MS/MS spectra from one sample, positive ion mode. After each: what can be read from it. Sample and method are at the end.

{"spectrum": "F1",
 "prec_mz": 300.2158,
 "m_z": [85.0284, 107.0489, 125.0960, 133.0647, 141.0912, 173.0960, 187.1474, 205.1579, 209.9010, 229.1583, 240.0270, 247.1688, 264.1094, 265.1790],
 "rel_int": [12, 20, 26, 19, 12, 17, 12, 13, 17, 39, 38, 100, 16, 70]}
C16H30NO4+; most likely C16H26O4 as [M+NH4]+. No structure assigned. Eluted at 15.5 min.
Peak assignments: 85.0284 = C4H5O2+; 107.0489 = C7H7O+ (loss of C9H23NO3); 125.0960 = C8H13O+ (loss of C8H17NO3); 133.0647 = C9H9O+ (loss of C7H21NO3); 141.0912 = C8H13O2+ (loss of C8H17NO2); 187.1474 = C14H19+ (loss of C2H11NO4); 205.1579 = C14H21O+ (loss of C2H9NO3); 229.1583 = C16H21O+ (loss of H9NO3); 247.1688 = C16H23O2+ (loss of 2 H2O + NH3); 265.1790 = C16H25O3+ (loss of H2O + NH3)

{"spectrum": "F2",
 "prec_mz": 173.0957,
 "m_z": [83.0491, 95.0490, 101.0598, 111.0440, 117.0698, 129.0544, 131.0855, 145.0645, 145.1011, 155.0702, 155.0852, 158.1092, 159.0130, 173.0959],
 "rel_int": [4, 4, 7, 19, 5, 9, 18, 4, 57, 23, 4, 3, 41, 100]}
Tentative composition C12H13O+. Eluted at 16.2 min.

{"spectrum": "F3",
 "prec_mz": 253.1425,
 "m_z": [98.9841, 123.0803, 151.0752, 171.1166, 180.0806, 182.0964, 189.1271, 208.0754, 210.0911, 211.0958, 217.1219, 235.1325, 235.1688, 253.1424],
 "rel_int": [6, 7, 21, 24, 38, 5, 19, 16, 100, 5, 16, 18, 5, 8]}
C14H21O4+; most likely C14H20O4 as [M+H]+. No structure assigned. Eluted at 14.3 min.

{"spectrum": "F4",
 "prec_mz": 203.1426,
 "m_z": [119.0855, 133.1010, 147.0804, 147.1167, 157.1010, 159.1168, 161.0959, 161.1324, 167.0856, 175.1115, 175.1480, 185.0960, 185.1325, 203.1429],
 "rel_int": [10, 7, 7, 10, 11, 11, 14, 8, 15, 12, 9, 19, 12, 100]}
Composition C14H19O+; not identified further. Eluted at 16.9 min.
Peak assignments: 119.0855 = C9H11+ (loss of C5H8O); 133.1010 = C10H13+ (loss of C4H6O); 147.0804 = C10H11O+ (loss of C4H8); 147.1167 = C11H15+ (loss of C3H4O); 157.1010 = C12H13+ (loss of C2H6O); 159.1168 = C12H15+ (loss of C2H4O); 161.0959 = C11H13O+ (loss of C3H6); 161.1324 = C12H17+ (loss of C2H2O); 175.1115 = C12H15O+ (loss of C2H4); 175.1480 = C13H19+ (loss of CO); 185.1325 = C14H17+ (loss of H2O); 203.1429 = C14H19O+ precursor

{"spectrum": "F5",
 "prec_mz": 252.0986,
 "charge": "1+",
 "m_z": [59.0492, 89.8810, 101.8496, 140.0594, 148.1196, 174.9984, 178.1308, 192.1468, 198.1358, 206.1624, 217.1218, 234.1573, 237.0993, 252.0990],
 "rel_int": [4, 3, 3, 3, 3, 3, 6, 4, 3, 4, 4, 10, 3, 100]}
Composition C14H15NNaO2+; not identified further. Another ion of the same compound would help confirm this. Eluted at 16.0 min.

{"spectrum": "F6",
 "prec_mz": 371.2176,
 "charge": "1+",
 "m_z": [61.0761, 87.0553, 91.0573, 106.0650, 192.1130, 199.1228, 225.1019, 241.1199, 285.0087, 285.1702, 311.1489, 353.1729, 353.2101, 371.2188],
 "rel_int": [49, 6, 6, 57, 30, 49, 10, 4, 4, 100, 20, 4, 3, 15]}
[M+H]+ of C19H26N6O2; best candidate, uncertain: CN(C)NC(=O)Nc1ccc(Cc2ccc(NC(=O)NN(C)C)cc2)cc1. Likely class: Benzene and substituted derivatives. Eluted at 16.4 min.
Candidates for C19H26N6O2 [M+H]+, with the chance of each: CN(C)NC(=O)Nc1ccc(Cc2ccc(NC(=O)NN(C)C)cc2)cc1, p=0.54; CN(C)NC(=O)Nc1ccccc1Cc1ccccc1NC(=O)NN(C)C, p=0.05; something else, p=0.41
Peak assignments: 61.0761 = C2H9N2+; 87.0553 = C3H7N2O+; 106.0650 = C7H8N+; 192.1130 = C10H14N3O+ (loss of C9H13N3O); 199.1228 = C13H15N2+ (loss of C6H12N4O2); 225.1019 = C14H13N2O+ (loss of C5H14N4O); 285.1702 = C16H21N4O+ (loss of C3H6N2O); 311.1489 = C17H19N4O2+ (loss of C2H8N2); 371.2188 = C19H27N6O2+ precursor

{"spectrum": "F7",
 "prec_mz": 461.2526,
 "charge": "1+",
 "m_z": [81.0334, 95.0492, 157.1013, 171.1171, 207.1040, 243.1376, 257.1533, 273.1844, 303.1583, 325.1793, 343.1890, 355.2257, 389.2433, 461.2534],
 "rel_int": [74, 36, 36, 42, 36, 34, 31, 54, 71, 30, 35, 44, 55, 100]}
C26H37O7+; most likely C26H36O7 as [M+H]+. No structure assigned. Eluted at 16.5 min.
Peak assignments: 81.0334 = C5H5O+; 95.0492 = C6H7O+; 157.1013 = C12H13+; 171.1171 = C13H15+; 243.1376 = C16H19O2+; 257.1533 = C17H21O2+; 273.1844 = C18H25O2+ (loss of C8H12O5); 303.1583 = C18H23O4+ (loss of C8H14O3); 325.1793 = C21H25O3+ (loss of C5H12O4); 343.1890 = C21H27O4+ (loss of C5H10O3); 355.2257 = C23H31O3+ (loss of C3H6O4); 461.2534 = C26H37O7+ precursor

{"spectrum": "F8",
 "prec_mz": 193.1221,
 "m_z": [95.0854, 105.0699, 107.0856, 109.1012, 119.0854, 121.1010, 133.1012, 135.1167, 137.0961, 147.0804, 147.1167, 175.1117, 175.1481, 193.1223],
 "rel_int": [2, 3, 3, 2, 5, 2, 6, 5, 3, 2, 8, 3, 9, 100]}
Composition C12H17O2+; not identified further. Eluted at 17.7 min.
Peak assignments: 95.0854 = C7H11+ (loss of C5H6O2); 105.0699 = C8H9+ (loss of C4H8O2); 107.0856 = C8H11+ (loss of C4H6O2); 109.1012 = C8H13+ (loss of C4H4O2); 119.0854 = C9H11+ (loss of C3H6O2); 121.1010 = C9H13+ (loss of C3H4O2); 133.1012 = C10H13+ (loss of C2H4O2); 135.1167 = C10H15+ (loss of C2H2O2); 137.0961 = C9H13O+ (loss of C3H4O); 147.0804 = C10H11O+ (loss of C2H6O); 147.1167 = C11H15+ (loss of CH2O2); 175.1117 = C12H15O+ (loss of H2O); 193.1223 = C12H17O2+ precursor

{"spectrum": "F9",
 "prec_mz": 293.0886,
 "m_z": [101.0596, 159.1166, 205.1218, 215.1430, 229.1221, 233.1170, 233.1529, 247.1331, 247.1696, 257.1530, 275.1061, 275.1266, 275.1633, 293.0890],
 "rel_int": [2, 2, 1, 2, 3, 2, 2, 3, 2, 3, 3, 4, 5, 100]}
Composition C15H14N2NaO3+; not identified further. Another ion of the same compound would help confirm this. Eluted at 14.0 min.

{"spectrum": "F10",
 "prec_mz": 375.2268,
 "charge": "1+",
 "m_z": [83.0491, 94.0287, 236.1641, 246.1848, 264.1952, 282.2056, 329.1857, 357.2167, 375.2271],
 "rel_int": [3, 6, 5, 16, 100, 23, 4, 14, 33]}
Mass differences fit H2O to 357.2167, C5H7NO3 to 246.1848. Ranked ion formulas (unconfirmed): C21H31N2O4+ (94% of fragment height). If right, neutral C21H30N2O4, [M+H]+. Under C21H31N2O4+: main product ions: 357.2167 C21H29N2O3+, 329.1857 C19H25N2O3+, 282.2056 C16H28NO3+, 264.1952 C16H26NO2+, 246.1848 C16H24NO+, 236.1641 C14H22NO2+, 94.0287 C5H4NO+. Eluted at 13.5 min.

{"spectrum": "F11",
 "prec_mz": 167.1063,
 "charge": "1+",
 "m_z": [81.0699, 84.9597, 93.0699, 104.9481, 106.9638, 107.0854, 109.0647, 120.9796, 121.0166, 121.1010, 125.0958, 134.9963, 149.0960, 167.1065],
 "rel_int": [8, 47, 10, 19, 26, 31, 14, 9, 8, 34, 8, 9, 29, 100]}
Composition C10H15O2+; not identified further. Eluted at 16.1 min.
Peak assignments: 81.0699 = C6H9+ (loss of C4H6O2); 93.0699 = C7H9+ (loss of C3H6O2); 107.0854 = C8H11+ (loss of C2H4O2); 109.0647 = C7H9O+ (loss of C3H6O); 121.1010 = C9H13+ (loss of CH2O2); 125.0958 = C8H13O+ (loss of C2H2O); 149.0960 = C10H13O+ (loss of H2O); 167.1065 = C10H15O2+ precursor

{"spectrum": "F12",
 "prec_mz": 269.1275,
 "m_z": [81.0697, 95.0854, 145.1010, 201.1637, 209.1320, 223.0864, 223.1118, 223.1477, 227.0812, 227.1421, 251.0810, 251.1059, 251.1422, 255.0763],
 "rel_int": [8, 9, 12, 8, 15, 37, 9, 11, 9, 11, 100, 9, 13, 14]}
Mass differences fit C2H6O to 223.0864. Low-mass fragments fit 145.1010 C11H13+, 95.0854 C7H11+, 81.0697 C6H9+. Eluted at 16.5 min.

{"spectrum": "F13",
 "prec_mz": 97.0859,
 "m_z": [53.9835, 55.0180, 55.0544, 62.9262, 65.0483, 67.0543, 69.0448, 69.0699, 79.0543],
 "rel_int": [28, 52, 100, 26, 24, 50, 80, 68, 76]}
Unknown. Eluted at 17.6 min.

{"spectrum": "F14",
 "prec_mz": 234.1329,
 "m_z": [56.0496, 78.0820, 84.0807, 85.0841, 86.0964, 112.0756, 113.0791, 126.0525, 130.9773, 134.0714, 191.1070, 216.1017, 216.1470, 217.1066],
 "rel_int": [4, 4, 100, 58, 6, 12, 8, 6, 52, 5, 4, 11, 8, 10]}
Tentative composition C10H20NO5+. Eluted at 14.4 min.

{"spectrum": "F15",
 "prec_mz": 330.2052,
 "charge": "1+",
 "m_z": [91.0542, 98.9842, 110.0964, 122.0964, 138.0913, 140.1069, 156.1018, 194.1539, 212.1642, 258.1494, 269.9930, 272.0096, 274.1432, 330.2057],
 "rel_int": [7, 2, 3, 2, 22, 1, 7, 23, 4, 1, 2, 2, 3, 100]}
C20H28NO3+; most likely C20H28NO3 as [M]+. No structure assigned. Eluted at 13.5 min.
Candidates for C20H28NO3 [M]+, with the chance of each: CCCC[N+]1(C)C2CC(OC(=O)Cc3ccccc3)CC1C1OC12, p=0.10; CC(C)C[N+]1(C)C2CC(OC(=O)Cc3ccccc3)CC1C1OC12 (in silico), p=0.06; something else, p=0.84
Peak assignments: 91.0542 = C7H7+; 110.0964 = C7H12N+; 122.0964 = C8H12N+; 138.0913 = C8H12NO+ (loss of C12H16O2); 140.1069 = C8H14NO+ (loss of C12H14O2); 156.1018 = C8H14NO2+ (loss of C12H14O); 194.1539 = C12H20NO+ (loss of C8H8O2); 212.1642 = C12H22NO2+ (loss of C8H6O); 258.1494 = C16H20NO2+ (loss of C4H8O); 274.1432 = C16H20NO3+ (loss of C4H8); 330.2057 = C20H28NO3+ precursor

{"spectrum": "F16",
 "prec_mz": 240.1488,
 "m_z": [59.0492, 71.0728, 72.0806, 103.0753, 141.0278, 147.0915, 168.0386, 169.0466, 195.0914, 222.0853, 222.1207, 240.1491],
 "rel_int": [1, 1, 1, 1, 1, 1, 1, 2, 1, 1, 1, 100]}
Mass differences fit C2H7N to 195.0914. Low-mass fragments fit 147.0915 C9H11N2+, 72.0806 C4H10N+, 59.0492 C3H7O+. Eluted at 13.3 min.

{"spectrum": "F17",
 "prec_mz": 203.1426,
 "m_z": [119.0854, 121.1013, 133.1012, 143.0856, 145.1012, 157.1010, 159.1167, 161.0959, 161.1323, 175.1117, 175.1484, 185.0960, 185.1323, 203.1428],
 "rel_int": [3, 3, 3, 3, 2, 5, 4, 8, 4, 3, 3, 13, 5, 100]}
Composition C14H19O+; not identified further. Eluted at 15.4 min.
Peak assignments: 119.0854 = C9H11+ (loss of C5H8O); 121.1013 = C9H13+ (loss of C5H6O); 133.1012 = C10H13+ (loss of C4H6O); 143.0856 = C11H11+ (loss of C3H8O); 145.1012 = C11H13+ (loss of C3H6O); 157.1010 = C12H13+ (loss of C2H6O); 159.1167 = C12H15+ (loss of C2H4O); 161.0959 = C11H13O+ (loss of C3H6); 161.1323 = C12H17+ (loss of C2H2O); 175.1117 = C12H15O+ (loss of C2H4); 175.1484 = C13H19+ (loss of CO); 185.1323 = C14H17+ (loss of H2O); 203.1428 = C14H19O+ precursor

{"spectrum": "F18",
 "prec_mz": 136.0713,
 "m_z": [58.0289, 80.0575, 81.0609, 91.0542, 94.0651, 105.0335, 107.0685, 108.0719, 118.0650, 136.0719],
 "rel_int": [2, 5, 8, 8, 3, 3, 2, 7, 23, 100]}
Low-mass fragments fit 58.0289 C2H4NO+. Eluted at 14.0 min.

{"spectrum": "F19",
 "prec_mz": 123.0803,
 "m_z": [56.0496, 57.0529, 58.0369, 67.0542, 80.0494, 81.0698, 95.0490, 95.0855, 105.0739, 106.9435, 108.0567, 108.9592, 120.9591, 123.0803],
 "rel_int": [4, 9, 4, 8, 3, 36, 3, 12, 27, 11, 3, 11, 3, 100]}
Tentative composition C8H11O+. Possibly formed in the source. Eluted at 16.9 min.

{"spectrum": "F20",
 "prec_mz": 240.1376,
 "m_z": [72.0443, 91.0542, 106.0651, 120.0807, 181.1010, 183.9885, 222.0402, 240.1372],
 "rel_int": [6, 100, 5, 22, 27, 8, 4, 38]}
[M+H]+ of C16H17NO; best candidate, uncertain: N,N-dibenzylacetamide, CC(=O)N(Cc1ccccc1)Cc1ccccc1. Likely class: Benzene and substituted derivatives. Eluted at 17.5 min.
Candidates for C16H17NO [M+H]+, with the chance of each: N,N-dibenzylacetamide, CC(=O)N(Cc1ccccc1)Cc1ccccc1, p=0.59; something else, p=0.41
Peak assignments: 72.0443 = C3H6NO+ (loss of C13H12); 91.0542 = C7H7+ (loss of C9H11NO); 106.0651 = C7H8N+ (loss of C9H10O); 120.0807 = C8H10N+ (loss of C8H8O); 181.1010 = C14H13+ (loss of C2H5NO); 240.1372 = C16H18NO+ precursor

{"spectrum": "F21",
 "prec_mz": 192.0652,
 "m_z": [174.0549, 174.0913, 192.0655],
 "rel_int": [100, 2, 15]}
C10H10NO3+; most likely C10H9NO3 as [M+H]+. No structure assigned. Eluted at 13.8 min.
Peak assignments: 174.0549 = C10H8NO2+ (loss of H2O); 192.0655 = C10H10NO3+ precursor

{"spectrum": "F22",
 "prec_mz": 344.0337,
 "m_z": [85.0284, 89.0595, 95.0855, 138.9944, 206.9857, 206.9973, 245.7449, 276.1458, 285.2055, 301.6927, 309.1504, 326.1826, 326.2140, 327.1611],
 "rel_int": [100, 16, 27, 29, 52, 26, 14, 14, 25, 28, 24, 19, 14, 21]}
Low-mass fragments fit 95.0855 C7H11+, 89.0595 C4H9O2+, 85.0284 C4H5O2+. Eluted at 17.4 min.

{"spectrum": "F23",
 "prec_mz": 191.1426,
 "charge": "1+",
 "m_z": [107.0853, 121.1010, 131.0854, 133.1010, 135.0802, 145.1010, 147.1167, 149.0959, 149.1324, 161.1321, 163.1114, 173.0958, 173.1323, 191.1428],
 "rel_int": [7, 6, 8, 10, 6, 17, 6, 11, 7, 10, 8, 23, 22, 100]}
Composition C13H19O+; not identified further. Eluted at 15.5 min.
Peak assignments: 107.0853 = C8H11+ (loss of C5H8O); 121.1010 = C9H13+ (loss of C4H6O); 131.0854 = C10H11+ (loss of C3H8O); 133.1010 = C10H13+ (loss of C3H6O); 135.0802 = C9H11O+ (loss of C4H8); 145.1010 = C11H13+ (loss of C2H6O); 147.1167 = C11H15+ (loss of C2H4O); 149.0959 = C10H13O+ (loss of C3H6); 149.1324 = C11H17+ (loss of C2H2O); 161.1321 = C12H17+ (loss of CH2O); 163.1114 = C11H15O+ (loss of C2H4); 173.1323 = C13H17+ (loss of H2O); 191.1428 = C13H19O+ precursor

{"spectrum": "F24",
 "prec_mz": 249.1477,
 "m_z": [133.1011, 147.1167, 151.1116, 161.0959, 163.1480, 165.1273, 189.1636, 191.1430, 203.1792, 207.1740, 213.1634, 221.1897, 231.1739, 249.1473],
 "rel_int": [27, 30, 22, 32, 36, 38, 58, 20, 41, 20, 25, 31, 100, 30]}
C15H21O3+; most likely C15H20O3 as [M+H]+. No structure assigned. Eluted at 17.1 min.
Peak assignments: 133.1011 = C10H13+ (loss of C5H8O3); 147.1167 = C11H15+ (loss of C4H6O3); 151.1116 = C10H15O+ (loss of C5H6O2); 161.0959 = C11H13O+ (loss of C4H8O2); 163.1480 = C12H19+ (loss of C3H2O3); 165.1273 = C11H17O+ (loss of C4H4O2); 191.1430 = C13H19O+ (loss of C2H2O2); 249.1473 = C15H21O3+ precursor

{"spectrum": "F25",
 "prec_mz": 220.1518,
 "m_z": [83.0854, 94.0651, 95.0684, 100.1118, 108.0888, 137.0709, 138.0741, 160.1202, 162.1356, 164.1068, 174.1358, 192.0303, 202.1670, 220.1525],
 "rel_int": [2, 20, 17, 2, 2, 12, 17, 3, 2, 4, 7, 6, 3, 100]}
Composition C13H19N2O+; not identified further. The selected precursor is its M+1 isotope peak. Eluted at 16.9 min.

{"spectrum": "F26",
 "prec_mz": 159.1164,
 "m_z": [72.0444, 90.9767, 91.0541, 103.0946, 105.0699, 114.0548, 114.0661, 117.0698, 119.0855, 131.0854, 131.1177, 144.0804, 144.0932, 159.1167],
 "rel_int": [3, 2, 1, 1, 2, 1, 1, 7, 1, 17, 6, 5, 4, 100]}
Composition C12H15+; not identified further. A better scan would help confirm this. Eluted at 17.1 min.
Peak assignments: 91.0541 = C7H7+ (loss of C5H8); 105.0699 = C8H9+ (loss of C4H6); 117.0698 = C9H9+ (loss of C3H6); 119.0855 = C9H11+ (loss of C3H4); 131.0854 = C10H11+ (loss of C2H4); 144.0932 = C11H12+•; 159.1167 = C12H15+ precursor

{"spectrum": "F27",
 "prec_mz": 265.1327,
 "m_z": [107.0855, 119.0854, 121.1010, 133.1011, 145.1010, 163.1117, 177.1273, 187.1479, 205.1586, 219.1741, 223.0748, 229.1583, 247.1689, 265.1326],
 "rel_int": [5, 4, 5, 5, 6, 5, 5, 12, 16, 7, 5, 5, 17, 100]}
Low-mass fragments fit 145.1010 C11H13+, 133.1011 C10H13+, 121.1010 C9H13+, 119.0854 C9H11+, 107.0855 C8H11+. Eluted at 15.9 min.

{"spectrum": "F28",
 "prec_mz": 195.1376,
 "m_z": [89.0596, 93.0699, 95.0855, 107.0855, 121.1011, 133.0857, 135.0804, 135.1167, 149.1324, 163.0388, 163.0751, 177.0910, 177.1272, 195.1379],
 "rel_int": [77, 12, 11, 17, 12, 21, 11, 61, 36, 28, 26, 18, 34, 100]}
C12H19O2+; most likely C12H18O2 as [M+H]+. No structure assigned. Eluted at 17.3 min.
Peak assignments: 93.0699 = C7H9+ (loss of C5H10O2); 95.0855 = C7H11+ (loss of C5H8O2); 107.0855 = C8H11+ (loss of C4H8O2); 121.1011 = C9H13+ (loss of C3H6O2); 135.0804 = C9H11O+ (loss of C3H8O); 135.1167 = C10H15+ (loss of C2H4O2); 149.1324 = C11H17+ (loss of CH2O2); 177.1272 = C12H17O+ (loss of H2O); 195.1379 = C12H19O2+ precursor

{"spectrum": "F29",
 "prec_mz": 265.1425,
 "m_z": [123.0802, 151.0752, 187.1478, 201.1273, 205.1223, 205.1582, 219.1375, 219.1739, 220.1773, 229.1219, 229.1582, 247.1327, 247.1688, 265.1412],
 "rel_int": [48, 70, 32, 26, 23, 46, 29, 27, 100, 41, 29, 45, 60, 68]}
Composition C15H21O4+; not identified further. Eluted at 15.4 min.
Peak assignments: 123.0802 = C8H11O+ (loss of C7H10O3); 151.0752 = C9H11O2+ (loss of C6H10O2); 187.1478 = C14H19+ (loss of CH2O4); 201.1273 = C14H17O+ (loss of CH2O2 + H2O); 205.1223 = C13H17O2+ (loss of C2H4O2); 219.1375 = C14H19O2+ (loss of CH2O2); 229.1219 = C15H17O2+ (loss of 2 H2O); 247.1327 = C15H19O3+ (loss of H2O); 265.1412 = C15H21O4+ precursor

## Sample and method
Acquired on: Q Exactive HF
Sample: setting: river, Luxembourg monitoring; extract: solid-phase extraction (HLB disk), acetonitrile/water 10:90; method: LC-HRMS Q Exactive HF, positive mode; material: river surface water
Study: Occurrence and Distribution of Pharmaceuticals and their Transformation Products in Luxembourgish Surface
